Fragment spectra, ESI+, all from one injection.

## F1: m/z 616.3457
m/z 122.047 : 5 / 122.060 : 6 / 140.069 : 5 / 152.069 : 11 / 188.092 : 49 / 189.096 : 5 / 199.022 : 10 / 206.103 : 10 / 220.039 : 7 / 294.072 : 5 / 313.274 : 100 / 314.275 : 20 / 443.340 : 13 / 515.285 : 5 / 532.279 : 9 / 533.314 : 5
Ion formula probably C27H55NO12P+. Retention time: 340 s.
Structure candidates for C27H54NO12P [M+H]+, most likely first: CCCCCCCCCCCCCCCC(=O)OCC(O)COP(=O)(O)OCCNCC1(O)OCC(O)C(O)C1O (16%); CCCCCCCCCCCCCCCC(=O)OC(CO)COP(=O)(O)OCCNCC1(O)OCC(O)C(O)C1O (11%); something else (73%)
Assigned peaks: 443.340: C25H47O6+; 313.274: C19H37O3+; 294.072: C10H17NO7P+; 206.103: C8H16NO5+; 199.022: C8H7O6+; 188.092: C8H14NO4+; 140.069: C7H10NO2+; 122.060: C7H8NO+

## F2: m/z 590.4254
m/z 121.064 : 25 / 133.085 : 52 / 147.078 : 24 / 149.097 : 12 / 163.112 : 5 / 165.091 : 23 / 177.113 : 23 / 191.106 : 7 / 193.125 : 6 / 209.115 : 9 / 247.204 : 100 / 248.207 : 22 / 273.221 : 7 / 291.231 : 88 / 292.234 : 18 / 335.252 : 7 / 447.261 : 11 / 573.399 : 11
[M+NH4]+ of C31H56O9; a weak lead is CCCCCCCCCc1ccc(OCCOCCOCCOCCOCCOCCOCCOCCO)cc1 or something close to it. Retention time: 389 s.
Structure candidates for C31H56O9 [M+NH4]+, most likely first: CCCCCCC(C)(C)c1ccc(OCCOCCOCCOCCOCCOCCOCCOCCO)cc1 (19%); CCCCCCCCCc1ccc(OCCOCCOCCOCCOCCOCCOCCOCCO)cc1 (19%); something else (62%)
Assigned peaks: 573.399: C31H57O9+; 447.261: C22H39O9+; 291.231: C19H31O2+; 273.221: C19H29O+; 247.204: C17H27O+; 191.106: C12H15O2+; 165.091: C10H13O2+; 163.112: C11H15O+; 149.097: C10H13O+; 121.064: C8H9O+

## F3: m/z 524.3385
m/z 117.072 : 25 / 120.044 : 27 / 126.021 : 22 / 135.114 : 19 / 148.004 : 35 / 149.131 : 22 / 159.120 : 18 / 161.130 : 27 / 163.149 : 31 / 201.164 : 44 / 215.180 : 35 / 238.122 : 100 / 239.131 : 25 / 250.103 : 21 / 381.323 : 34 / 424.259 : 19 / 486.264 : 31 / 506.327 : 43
Ion formula probably C29H50NO5S+. Retention time: 327 s.
Assigned peaks: 506.327: C29H48NO4S+; 239.131: C10H23O4S+; 238.122: C16H16NO+; 215.180: C16H23+; 201.164: C15H21+; 159.120: C9H19S+; 149.131: C11H17+; 126.021: C2H8NO3S+; 120.044: C7H6NO+; 117.072: C6H13S+

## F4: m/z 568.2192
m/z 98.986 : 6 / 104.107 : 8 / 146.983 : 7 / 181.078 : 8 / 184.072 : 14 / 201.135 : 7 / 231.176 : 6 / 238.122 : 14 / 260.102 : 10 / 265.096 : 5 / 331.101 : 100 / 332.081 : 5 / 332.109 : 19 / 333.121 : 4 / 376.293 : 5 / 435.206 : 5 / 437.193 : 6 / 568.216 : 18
Likely formula C34H31N3O4 ([M+Na]+, ion C34H31N3NaO4+). This ion alone may not settle the call. Retention time: 351 s.
Assigned peaks: 568.216: C34H31N3NaO4+ precursor; 437.193: C33H25O+; 332.109: C24H14NO+; 238.122: C16H16NO+; 231.176: C16H23O+; 201.135: C11H18N2Na+; 104.107: C5H14NO+

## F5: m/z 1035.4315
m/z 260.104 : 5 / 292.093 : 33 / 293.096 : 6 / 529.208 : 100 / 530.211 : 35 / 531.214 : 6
The ion is C64H60N4NaO8+. Much of the strong signal is not assigned to this ion. Retention time: 357 s.

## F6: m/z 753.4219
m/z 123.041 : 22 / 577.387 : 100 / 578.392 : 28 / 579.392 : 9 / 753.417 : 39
Ion formula probably C41H62NaO11+. This ion alone may not settle the call. Retention time: 368 s.
Assigned peaks: 753.417: C41H62NaO11+ precursor; 579.392: C33H55O8+; 123.041: C5H8NaO2+

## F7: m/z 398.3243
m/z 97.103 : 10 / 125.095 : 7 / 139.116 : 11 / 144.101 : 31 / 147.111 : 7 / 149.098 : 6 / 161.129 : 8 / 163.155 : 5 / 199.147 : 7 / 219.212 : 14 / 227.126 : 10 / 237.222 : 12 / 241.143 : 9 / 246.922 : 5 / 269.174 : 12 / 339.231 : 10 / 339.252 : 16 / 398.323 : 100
Ion formula probably C23H44NO4+. Retention time: 336 s.

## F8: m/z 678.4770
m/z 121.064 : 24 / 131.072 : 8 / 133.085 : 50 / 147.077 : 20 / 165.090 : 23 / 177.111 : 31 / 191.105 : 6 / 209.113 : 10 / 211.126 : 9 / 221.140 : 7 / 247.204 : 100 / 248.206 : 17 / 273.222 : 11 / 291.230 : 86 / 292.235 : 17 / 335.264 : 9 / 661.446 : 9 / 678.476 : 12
[M+NH4]+ of C35H64O11; a weak lead is CCCCCCCCCc1ccc(OCCOCCOCCOCCOCCOCCOCCOCCOCCOCCO)cc1 or something close to it. Class: Phenol ethers. Retention time: 387 s.
Structure candidates for C35H64O11 [M+NH4]+, most likely first: CCCCCCCCCc1ccc(OCCOCCOCCOCCOCCOCCOCCOCCOCCOCCO)cc1 (34%); CC(C)CC(C)CC(C)c1ccc(OCCOCCOCCOCCOCCOCCOCCOCCOCCOCCO)cc1 (6%); CCC(C)CCC(CC)c1ccc(OCCOCCOCCOCCOCCOCCOCCOCCOCCOCCO)cc1 (6%); CCCCCCC(C)(C)c1ccc(OCCOCCOCCOCCOCCOCCOCCOCCOCCOCCO)cc1 (4%); CC(C)CCCCCCc1ccc(OCCOCCOCCOCCOCCOCCOCCOCCOCCOCCO)cc1 (3%); something else (47%)
Assigned peaks: 678.476: C35H68NO11+ precursor; 661.446: C35H65O11+; 291.230: C19H31O2+; 273.222: C19H29O+; 247.204: C17H27O+; 221.140: C10H21O5+; 191.105: C12H15O2+; 177.111: C8H17O4+; 165.090: C10H13O2+; 133.085: C6H13O3+; 121.064: C8H9O+

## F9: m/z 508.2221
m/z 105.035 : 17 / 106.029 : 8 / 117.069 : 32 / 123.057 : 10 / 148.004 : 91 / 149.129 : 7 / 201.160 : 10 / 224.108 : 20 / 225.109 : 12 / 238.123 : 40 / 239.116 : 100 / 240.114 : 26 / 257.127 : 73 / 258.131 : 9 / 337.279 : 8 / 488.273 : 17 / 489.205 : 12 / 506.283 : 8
[M+H]+ of C31H29N3O4; a weak lead is O=C(NC(COC(=O)C(Cc1ccccc1)NC(=O)c1ccncc1)Cc1ccccc1)c1ccccc1 or something close to it. Retention time: 320 s.
Structure candidates for C31H29N3O4 [M+H]+, most likely first: O=C(NC(COC(=O)C(Cc1ccccc1)NC(=O)c1cccnc1)Cc1ccccc1)c1ccccc1 (20%); O=C(NC(COC(=O)C(Cc1ccccc1)NC(=O)c1ccncc1)Cc1ccccc1)c1ccccc1 (14%); something else (66%)
Assigned peaks: 257.127: C15H17N2O2+; 239.116: C15H15N2O+; 238.123: C16H16NO+; 224.108: C15H14NO+; 149.129: C6H17N2O2+; 117.069: C9H9+; 106.029: C6H4NO+

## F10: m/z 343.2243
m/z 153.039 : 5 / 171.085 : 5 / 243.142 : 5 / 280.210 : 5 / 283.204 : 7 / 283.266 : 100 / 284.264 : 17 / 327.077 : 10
Ion formula probably C20H32NaO3+. This scan alone may not settle the call. Much of the strong signal is not assigned to this ion. Retention time: 366 s.

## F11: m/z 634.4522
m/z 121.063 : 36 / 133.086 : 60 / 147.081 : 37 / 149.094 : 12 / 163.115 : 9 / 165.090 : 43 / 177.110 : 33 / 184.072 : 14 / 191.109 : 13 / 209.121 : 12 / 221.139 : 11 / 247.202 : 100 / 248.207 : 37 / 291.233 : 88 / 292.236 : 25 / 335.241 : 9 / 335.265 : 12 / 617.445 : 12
[M+NH4]+ of C33H60O10; best candidate, uncertain: Nonoxynol-9, CCCCCCCCCc1ccc(OCCOCCOCCOCCOCCOCCOCCOCCOCCO)cc1. Retention time: 393 s.
Structure candidates for C33H60O10 [M+NH4]+, most likely first: Nonoxynol-9, CCCCCCCCCc1ccc(OCCOCCOCCOCCOCCOCCOCCOCCOCCO)cc1 (50%); CCC(C)CCC(CC)c1ccc(OCCOCCOCCOCCOCCOCCOCCOCCOCCO)cc1 (7%); CCC(C)CC(C)(CC)c1ccc(OCCOCCOCCOCCOCCOCCOCCOCCOCCO)cc1 (6%); CCCCCCC(C)(C)c1ccc(OCCOCCOCCOCCOCCOCCOCCOCCOCCO)cc1 (5%); something else (32%)
Assigned peaks: 335.241: C17H35O6+; 291.233: C19H31O2+; 221.139: C10H21O5+; 165.090: C10H13O2+; 147.081: C10H11O+; 133.086: C6H13O3+; 121.063: C8H9O+

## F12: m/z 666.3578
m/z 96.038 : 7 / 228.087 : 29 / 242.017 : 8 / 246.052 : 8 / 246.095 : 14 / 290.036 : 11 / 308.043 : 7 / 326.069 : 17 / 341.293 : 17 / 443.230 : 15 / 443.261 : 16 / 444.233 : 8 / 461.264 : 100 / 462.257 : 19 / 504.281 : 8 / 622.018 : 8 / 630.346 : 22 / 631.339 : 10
Ion formula probably C29H58NNaO12P+. This scan alone may not settle the call. Retention time: 371 s.
Assigned peaks: 444.233: C18H39NO9P+; 228.087: C10H14NO5+

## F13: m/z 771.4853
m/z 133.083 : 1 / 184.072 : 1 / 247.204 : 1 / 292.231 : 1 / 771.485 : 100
A weak lead: PS 34:5, C40H68NO10P, [M+NH4]+. This scan alone may not settle the call. Retention time: 385 s.
Assigned peaks: 771.485: C40H72N2O10P+ precursor; 247.204: C17H27O+; 184.072: C5H15NO4P+

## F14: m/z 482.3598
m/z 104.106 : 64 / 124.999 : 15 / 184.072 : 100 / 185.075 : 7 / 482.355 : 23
Probably LPC O-16:0, C24H52NO6P, as [M+H]+. Retention time: 361 s.
Assigned peaks: 482.355: C24H53NO6P+ precursor; 184.072: C5H15NO4P+; 124.999: C2H6O4P+; 104.106: C5H14NO+

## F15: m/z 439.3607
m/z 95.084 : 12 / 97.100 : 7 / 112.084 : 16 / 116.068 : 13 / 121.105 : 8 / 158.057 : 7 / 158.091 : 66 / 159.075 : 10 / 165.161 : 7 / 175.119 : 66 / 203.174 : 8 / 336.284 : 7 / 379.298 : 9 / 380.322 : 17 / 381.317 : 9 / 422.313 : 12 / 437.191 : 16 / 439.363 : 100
A weak lead: FA 18:1 amide of arginine, C24H46N4O3, [M+H]+. Retention time: 339 s.
Assigned peaks: 439.363: C24H47N4O3+ precursor; 379.298: C22H39N2O3+; 203.174: C10H23N2O2+; 175.119: C6H15N4O2+; 158.091: C6H12N3O2+; 158.057: C5H8N3O3+; 97.100: C7H13+; 95.084: C7H11+

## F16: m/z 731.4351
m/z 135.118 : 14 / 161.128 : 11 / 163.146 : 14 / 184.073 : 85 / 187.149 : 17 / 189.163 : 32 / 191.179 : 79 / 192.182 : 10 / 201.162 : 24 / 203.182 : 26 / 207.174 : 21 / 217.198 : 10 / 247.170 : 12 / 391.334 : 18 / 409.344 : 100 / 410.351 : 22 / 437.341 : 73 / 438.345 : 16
Fragments with one fitting formula: 135.118 C10H15+. Retention time: 368 s.

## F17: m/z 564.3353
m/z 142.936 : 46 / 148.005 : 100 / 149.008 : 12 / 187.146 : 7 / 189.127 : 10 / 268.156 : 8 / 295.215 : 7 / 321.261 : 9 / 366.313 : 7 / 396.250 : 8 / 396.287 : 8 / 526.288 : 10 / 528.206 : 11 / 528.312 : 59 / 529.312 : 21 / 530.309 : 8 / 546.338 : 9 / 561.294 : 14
Ion formula probably C29H51NNaO6S+. Retention time: 330 s.
Assigned peaks: 189.127: C13H17O+

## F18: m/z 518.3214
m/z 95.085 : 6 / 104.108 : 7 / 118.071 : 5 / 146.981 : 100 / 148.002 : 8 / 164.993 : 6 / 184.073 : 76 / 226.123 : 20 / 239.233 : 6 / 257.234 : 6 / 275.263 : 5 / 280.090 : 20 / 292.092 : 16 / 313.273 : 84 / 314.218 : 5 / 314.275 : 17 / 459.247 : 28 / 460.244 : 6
A weak lead: LPC 16:0, C24H50NO7P, [M+Na]+. Retention time: 347 s.
Assigned peaks: 460.244: C20H40NNaO7P+; 459.247: C21H41NaO7P+; 313.273: C19H37O3+; 292.092: C9H20NNaO6P+; 226.123: C15H16NO+; 146.981: C2H5NaO4P+; 104.108: C5H14NO+; 95.085: C7H11+

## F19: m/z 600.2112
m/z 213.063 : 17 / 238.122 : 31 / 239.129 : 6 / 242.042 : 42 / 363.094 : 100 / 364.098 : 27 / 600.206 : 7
Likely formula C34H31N3O6 ([M+Na]+, ion C34H31N3NaO6+). This ion alone may not settle the call. Retention time: 332 s.
Assigned peaks: 600.206: C34H31N3NaO6+ precursor; 238.122: C16H16NO+; 213.063: C10H10N2NaO2+

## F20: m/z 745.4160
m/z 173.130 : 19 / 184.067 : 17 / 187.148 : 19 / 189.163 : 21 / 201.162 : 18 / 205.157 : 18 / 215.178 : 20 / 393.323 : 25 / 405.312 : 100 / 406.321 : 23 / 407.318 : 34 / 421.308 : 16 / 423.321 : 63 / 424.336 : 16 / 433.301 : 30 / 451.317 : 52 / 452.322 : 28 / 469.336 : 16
Ion formula probably C41H61O12+. Retention time: 361 s.
Assigned peaks: 469.336: C23H49O9+; 451.317: C30H43O3+; 421.308: C29H41O2+; 407.318: C25H43O4+; 405.312: C29H41O+; 393.323: C21H45O6+; 215.178: C16H23+; 205.157: C14H21O+; 201.162: C15H21+; 189.163: C14H21+; 187.148: C14H19+

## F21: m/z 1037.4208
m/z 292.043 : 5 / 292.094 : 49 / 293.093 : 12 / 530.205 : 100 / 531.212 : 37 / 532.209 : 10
Ion formula probably C62H58N6NaO8+. This ion alone may not settle the call. Much of the strong signal is not assigned to this ion. Retention time: 316 s.

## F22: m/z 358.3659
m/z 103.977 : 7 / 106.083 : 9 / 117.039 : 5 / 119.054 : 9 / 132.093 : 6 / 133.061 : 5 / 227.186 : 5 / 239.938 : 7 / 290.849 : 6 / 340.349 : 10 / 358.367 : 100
The ion is C22H48NO2+. This scan alone may not settle the call. Retention time: 367 s.

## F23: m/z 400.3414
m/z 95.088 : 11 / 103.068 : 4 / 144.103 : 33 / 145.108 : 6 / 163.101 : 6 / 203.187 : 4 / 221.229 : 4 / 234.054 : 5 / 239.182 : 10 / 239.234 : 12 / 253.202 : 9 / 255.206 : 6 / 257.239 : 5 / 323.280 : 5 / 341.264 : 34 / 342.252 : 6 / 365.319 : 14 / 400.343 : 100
The ion is C23H46NO4+. Retention time: 354 s.

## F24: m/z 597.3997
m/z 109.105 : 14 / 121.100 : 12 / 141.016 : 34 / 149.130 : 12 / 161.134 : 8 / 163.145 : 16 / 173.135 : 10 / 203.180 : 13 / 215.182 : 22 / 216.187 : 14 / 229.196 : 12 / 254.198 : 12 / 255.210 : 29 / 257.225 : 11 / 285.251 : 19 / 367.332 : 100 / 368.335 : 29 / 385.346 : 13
Ion formula probably C33H57O9+. This ion alone may not settle the call. Much of the strong signal is not assigned to this ion. Retention time: 339 s.

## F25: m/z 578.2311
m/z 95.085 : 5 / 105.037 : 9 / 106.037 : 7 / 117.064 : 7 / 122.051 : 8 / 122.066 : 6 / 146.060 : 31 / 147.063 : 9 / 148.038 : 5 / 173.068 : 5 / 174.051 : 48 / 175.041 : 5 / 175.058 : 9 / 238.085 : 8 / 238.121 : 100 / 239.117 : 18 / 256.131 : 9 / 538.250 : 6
Likely formula C34H31N3O6 ([M+H]+, ion C34H32N3O6+). This scan alone may not settle the call. Retention time: 333 s.
Assigned peaks: 239.117: C15H15N2O+; 238.121: C16H16NO+; 238.085: C15H12NO2+; 174.051: C5H8N3O4+; 148.038: C8H6NO2+; 146.060: C9H8NO+; 117.064: C4H9N2O2+; 95.085: C7H11+

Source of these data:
Source given for the study: animalia
Acquired on: maXis
Preparation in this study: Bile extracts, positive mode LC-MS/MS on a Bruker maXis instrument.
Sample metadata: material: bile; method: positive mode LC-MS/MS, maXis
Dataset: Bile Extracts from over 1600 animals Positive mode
